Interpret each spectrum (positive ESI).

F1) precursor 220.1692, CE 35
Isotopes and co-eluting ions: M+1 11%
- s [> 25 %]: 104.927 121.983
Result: Composition C14H22NO+; not identified further. A better scan would help confirm this. Much of the strong signal is not assigned to this ion. Observed at 4599 s.

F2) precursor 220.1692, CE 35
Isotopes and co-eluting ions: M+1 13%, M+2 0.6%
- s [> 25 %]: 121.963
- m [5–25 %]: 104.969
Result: Composition C14H22NO+; not identified further. A better scan would help confirm this. Much of the strong signal is not assigned to this ion. Observed at 4601 s.

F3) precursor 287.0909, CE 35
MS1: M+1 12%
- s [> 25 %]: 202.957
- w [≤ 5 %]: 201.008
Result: Composition C16H15O5+; not identified further. A better scan would help confirm this. Much of the strong signal is not assigned to this ion. Observed at 4601 s.

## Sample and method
Listed for the study as a whole: Petroselinum crispum, blank sample
Mass spectrometer: LTQ-FT (Thermo Fisher Scientific)
Sample metadata: treatment: greenhouse grown; cultivar: Paramount; organism: Petroselinum crispum
Data set: LC-MS analysis of parsley
Accession: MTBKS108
